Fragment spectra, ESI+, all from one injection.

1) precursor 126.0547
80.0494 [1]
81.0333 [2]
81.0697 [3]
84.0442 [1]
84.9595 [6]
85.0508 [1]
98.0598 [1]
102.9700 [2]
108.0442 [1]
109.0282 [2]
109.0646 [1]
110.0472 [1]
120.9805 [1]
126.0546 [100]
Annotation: Ion formula C6H8NO2+; adduct and structure open. Eluted at 19 s.

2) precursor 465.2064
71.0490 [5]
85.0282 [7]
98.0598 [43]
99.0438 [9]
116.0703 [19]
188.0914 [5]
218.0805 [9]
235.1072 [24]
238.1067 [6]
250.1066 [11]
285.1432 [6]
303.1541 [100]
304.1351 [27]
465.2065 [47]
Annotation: [M+H]+ of C19H32N2O11; a weak lead is COC1=C(NC(CCC(N)=O)COC2OC(CO)C(O)C(O)C2O)CC(O)(CO)CC1=O or something close to it. Eluted at 19 s.
Ranked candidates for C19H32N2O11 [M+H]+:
  COC1=C(NC(CCC(N)=O)COC2OC(CO)C(O)C(O)C2O)CC(O)(CO)CC1=O (0.26)
  COC1=C(NC(CCC(N)=O)COC2C(CO)OC(O)C(O)C2O)CC(O)(CO)CC1=O (0.13)
  none of these (0.61)
Assigned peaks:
  465.2065 C19H33N2O11+ precursor
  303.1541 C13H23N2O6+
  285.1432 C13H21N2O5+
  250.1066 C13H16NO4+
  238.1067 C12H16NO4+
  235.1072 C12H15N2O3+
  218.0805 C12H12NO3+
  188.0914 C8H14NO4+
  116.0703 C5H10NO2+
  99.0438 C5H7O2+
  98.0598 C5H8NO+
  85.0282 C4H5O2+
  71.0490 C4H7O+

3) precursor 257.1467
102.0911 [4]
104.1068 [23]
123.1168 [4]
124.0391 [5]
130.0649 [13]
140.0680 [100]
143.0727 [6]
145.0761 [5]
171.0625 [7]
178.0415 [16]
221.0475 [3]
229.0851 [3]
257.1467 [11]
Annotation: Ion formula C10H22N2NaO4+; adduct and structure open. This scan alone may not settle the call. Eluted at 18 s.
Assigned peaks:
  257.1467 C10H22N2NaO4+ precursor
  171.0625 C6H12NaO4+ (C4H10N2 lost)
  140.0680 C5H11NNaO2+
  130.0649 C9H8N+
  124.0391 C6H6NO2+
  104.1068 C5H14NO+

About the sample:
Organism: Alternaria
MS platform: Q Exactive
Sample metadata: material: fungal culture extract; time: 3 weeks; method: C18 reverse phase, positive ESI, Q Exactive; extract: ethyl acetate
Project: Chemical and Genetic Fungal Diversity
Accession: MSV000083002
